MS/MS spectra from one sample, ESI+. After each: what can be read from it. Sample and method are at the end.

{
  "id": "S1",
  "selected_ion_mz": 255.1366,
  "data": [[185.136, 7], [191.086, 100, "C15H11+ (loss of C2H8O2)"], [195.145, 7], [199.113, 9, "C14H15O+ (loss of C3H4O)"], [237.153, 5], [255.137, 13, "precursor"]]
}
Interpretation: Tentative composition C17H19O2+. (p = 0.54). Elutes at 21.5 min.
Possible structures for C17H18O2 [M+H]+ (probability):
- 0.41 9,9-bis(methoxymethyl)fluorene, COCC1(COC)c2ccccc2-c2ccccc21
- 0.59 something else

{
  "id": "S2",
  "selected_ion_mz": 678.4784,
  "data": [[87.043, 5, "C4H7O2+"], [89.062, 21], [121.065, 11, "C8H9O+"], [131.070, 10, "C6H11O3+"], [133.086, 57, "C6H13O3+"], [147.078, 6], [165.092, 14, "C10H13O2+"], [177.114, 37, "C8H17O4+"], [191.120, 6], [209.114, 11], [211.138, 11], [221.137, 11, "C10H21O5+"], [235.143, 5], [247.205, 36, "C17H27O+"], [253.146, 10, "C14H21O4+"], [273.220, 9, "C19H29O+"], [289.250, 20], [291.231, 100, "C19H31O2+"], [291.253, 13, "C16H35O4+"], [317.253, 15], [335.249, 9], [335.264, 15], [447.259, 7, "C22H39O9+"], [535.307, 17], [617.400, 5], [661.442, 77], [661.484, 17], [678.475, 70, "precursor"]]
}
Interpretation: Ion C35H68NO11+, likely [M+NH4]+ of C35H64O11; structure open. (p = 0.72). Elutes at 22.3 min.
Possible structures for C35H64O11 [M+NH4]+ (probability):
- 0.26 CCCCCCCCCc1ccc(OCCOCCOCCOCCOCCOCCOCCOCCOCCOCCO)cc1
- 0.16 CCCCCCC(C)(C)c1ccc(OCCOCCOCCOCCOCCOCCOCCOCCOCCOCCO)cc1
- 0.04 CC(C)CC(C)CC(C)c1ccc(OCCOCCOCCOCCOCCOCCOCCOCCOCCOCCO)cc1
- 0.54 something else

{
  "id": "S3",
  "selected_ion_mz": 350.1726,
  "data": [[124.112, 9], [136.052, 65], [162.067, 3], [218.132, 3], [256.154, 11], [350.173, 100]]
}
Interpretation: Ranked ion formulas (unconfirmed): C15H29NO6P+ 0.08. Elutes at 21.5 min.

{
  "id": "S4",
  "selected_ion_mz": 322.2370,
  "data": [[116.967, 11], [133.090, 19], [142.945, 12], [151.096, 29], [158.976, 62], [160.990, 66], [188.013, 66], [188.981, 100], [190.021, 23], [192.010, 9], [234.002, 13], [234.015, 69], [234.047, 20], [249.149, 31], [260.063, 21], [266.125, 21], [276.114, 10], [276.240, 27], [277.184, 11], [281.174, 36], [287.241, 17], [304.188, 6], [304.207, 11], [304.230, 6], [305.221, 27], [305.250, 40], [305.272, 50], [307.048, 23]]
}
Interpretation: Tentative composition C19H32NO3+. This scan alone may not settle the call. Much of the strong signal is not assigned to this ion. Elutes at 21.9 min.

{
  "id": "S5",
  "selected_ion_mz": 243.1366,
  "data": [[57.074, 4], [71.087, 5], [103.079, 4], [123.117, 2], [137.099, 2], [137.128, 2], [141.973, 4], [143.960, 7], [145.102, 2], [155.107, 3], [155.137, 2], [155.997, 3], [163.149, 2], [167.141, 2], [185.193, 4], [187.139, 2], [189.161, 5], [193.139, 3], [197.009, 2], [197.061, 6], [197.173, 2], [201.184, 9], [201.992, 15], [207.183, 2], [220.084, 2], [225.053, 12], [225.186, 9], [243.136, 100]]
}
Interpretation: Small ions: 163.149 C12H19+, 145.102 C11H13+, 71.087 C5H11+. Elutes at 21.1 min.

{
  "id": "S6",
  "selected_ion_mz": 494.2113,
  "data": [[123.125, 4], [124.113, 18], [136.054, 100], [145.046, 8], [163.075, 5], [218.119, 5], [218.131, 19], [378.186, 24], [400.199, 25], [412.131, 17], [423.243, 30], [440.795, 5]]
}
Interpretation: Small ions: 124.113 C8H14N+. Ranked ion formulas (unconfirmed): C19H38NNaO10P+ 0.09. Elutes at 22.0 min.

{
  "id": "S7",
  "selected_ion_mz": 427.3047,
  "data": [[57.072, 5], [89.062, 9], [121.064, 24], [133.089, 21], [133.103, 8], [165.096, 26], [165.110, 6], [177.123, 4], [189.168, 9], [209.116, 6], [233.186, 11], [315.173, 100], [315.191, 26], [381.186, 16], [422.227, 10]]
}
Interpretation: Tentative composition C24H43O6+. Another ion of the same compound would help confirm this. Elutes at 21.6 min.

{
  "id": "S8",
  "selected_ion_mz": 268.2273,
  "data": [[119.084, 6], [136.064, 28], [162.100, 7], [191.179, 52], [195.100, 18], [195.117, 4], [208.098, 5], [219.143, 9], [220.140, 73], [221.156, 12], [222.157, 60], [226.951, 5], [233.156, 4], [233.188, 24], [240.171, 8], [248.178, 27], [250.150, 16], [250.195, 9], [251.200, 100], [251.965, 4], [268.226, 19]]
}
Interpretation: [M+NH4]+ of C16H26O2; best candidate, uncertain: Sclareolide, CC1(C)CCCC2(C)C1CCC1(C)OC(=O)CC12. Elutes at 22.0 min.

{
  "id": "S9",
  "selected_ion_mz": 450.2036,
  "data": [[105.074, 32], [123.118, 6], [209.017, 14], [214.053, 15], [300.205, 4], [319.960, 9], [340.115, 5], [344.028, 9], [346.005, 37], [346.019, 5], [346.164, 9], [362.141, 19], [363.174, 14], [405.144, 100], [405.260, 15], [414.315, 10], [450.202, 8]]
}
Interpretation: Mass differences fit C2H7N to 405.144. Small ions: 123.118 C9H15+. Elutes at 21.7 min.

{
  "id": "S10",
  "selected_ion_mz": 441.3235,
  "data": [[71.088, 5], [85.102, 6, "C6H13+"], [89.061, 14], [121.066, 23, "C8H9O+"], [133.086, 35], [165.091, 33, "C10H13O2+"], [209.115, 29], [227.124, 9], [247.200, 13], [247.215, 6], [271.144, 5], [271.156, 7, "C14H23O5+"], [291.237, 38], [315.180, 100, "C16H27O6+"], [335.269, 5], [351.138, 6], [353.118, 11], [353.197, 8], [354.145, 5], [395.196, 12], [441.322, 46, "precursor"]]
}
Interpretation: [M+H]+ of C25H44O6; a weak lead is CCCCCCCCCc1ccc(OCCOCCOCCOCCOCCO)cc1 or something close to it. This scan alone may not settle the call. (p = 0.50). Elutes at 22.4 min.
Possible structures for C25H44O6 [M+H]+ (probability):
- 0.32 CCCCCCCCCc1ccc(OCCOCCOCCOCCOCCO)cc1
- 0.03 CCCCCCC(C)(C)c1ccc(OCCOCCOCCOCCOCCO)cc1
- 0.65 something else

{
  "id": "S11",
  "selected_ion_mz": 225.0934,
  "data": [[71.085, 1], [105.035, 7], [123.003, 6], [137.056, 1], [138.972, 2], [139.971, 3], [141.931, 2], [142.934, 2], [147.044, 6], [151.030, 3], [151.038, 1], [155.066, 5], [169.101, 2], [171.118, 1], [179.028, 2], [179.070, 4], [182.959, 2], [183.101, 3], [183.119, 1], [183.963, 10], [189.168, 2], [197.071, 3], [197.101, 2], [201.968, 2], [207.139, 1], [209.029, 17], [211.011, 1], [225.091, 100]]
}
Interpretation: Small ions: 71.085 C5H11+. Elutes at 22.1 min.

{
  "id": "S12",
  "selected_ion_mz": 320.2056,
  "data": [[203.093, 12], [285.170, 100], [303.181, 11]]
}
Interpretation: Mass differences fit NH3 to 303.181, H2O + NH3 to 285.170. Ranked ion formulas (unconfirmed): C15H30NO6+ 0.83; C19H30NOS+ 0.14. Under C15H30NO6+: main product ions: 303.181 C15H27O6+, 285.170 C15H25O5+, 203.093 C9H15O5+. Elutes at 21.5 min.

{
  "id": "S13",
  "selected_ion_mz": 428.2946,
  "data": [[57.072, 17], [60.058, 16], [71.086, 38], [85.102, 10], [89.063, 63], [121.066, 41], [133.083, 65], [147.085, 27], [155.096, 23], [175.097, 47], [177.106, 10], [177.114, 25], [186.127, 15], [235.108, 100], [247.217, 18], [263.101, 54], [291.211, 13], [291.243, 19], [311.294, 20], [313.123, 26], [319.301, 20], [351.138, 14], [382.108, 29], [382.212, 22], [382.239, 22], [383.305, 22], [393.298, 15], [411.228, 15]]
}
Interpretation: Small ions: 85.102 C6H13+, 71.086 C5H11+, 57.072 C4H9+. Elutes at 22.2 min.

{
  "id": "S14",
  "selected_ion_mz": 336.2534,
  "data": [[193.119, 6], [255.211, 21, "C19H27+ (loss of CH7NO3)"], [273.217, 23], [273.242, 4], [301.219, 31, "C20H29O2+ (loss of H2O + NH3)"], [319.228, 100, "C20H31O3+ (loss of NH3)"]]
}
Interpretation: [M+NH4]+ of C20H30O3; best candidate, uncertain: Isosteviol, CC12CCC3C(CCC4C(C)(C(=O)O)CCCC34C)(CC1=O)C2. (p = 0.60). Elutes at 21.8 min.
Possible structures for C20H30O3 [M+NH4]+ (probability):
- 0.60 Isosteviol, CC12CCC3C(CCC4C(C)(C(=O)O)CCCC34C)(CC1=O)C2
- 0.40 something else

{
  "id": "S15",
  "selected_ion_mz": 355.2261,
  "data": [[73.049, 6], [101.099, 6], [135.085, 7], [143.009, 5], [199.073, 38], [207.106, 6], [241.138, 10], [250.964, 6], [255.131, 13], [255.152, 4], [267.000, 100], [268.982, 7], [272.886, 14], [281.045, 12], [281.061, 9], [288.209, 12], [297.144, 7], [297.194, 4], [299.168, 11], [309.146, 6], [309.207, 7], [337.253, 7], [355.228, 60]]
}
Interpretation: Reads as siloxane background ion. (p = 0.95). Elutes at 21.3 min.

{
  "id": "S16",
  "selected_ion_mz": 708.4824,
  "data": [[57.071, 4, "C4H9+"], [87.039, 5], [89.062, 38], [121.071, 22], [131.073, 16], [133.086, 53, "C6H13O3+"], [147.081, 25, "C10H11O+"], [165.088, 23], [177.112, 42, "C8H17O4+"], [221.137, 24, "C10H21O5+"], [231.173, 12, "C16H23O+"], [233.187, 25], [277.209, 83], [277.226, 38], [303.232, 19, "C20H31O2+"], [321.248, 41], [371.242, 5], [579.359, 65], [691.456, 100], [691.507, 7], [708.485, 33, "precursor"]]
}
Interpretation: Tentative composition C36H70NO12+. This scan alone may not settle the call. (p = 0.80). Elutes at 21.5 min.

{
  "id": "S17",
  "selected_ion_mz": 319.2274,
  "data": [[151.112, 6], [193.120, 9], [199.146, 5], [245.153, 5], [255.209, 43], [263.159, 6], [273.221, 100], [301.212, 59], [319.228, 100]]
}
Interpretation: Tentative composition C20H31O3+. Another ion of the same compound would help confirm this. Elutes at 21.8 min.

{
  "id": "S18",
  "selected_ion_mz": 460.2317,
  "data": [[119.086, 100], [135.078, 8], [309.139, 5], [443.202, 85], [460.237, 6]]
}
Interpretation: Ranked ion formulas (unconfirmed): C20H34N3O9+ 0.23. Elutes at 21.3 min.

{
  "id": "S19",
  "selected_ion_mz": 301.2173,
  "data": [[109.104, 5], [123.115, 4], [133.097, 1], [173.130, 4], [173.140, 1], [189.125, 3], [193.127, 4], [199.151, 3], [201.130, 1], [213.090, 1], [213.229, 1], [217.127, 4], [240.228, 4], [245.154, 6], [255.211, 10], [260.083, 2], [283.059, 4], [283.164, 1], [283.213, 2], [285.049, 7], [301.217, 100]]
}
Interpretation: Ion formula C20H29O2+; adduct and structure open. Elutes at 21.8 min.

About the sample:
Acquired on: TripleTOF 5600
Run type: pooled QC
Method: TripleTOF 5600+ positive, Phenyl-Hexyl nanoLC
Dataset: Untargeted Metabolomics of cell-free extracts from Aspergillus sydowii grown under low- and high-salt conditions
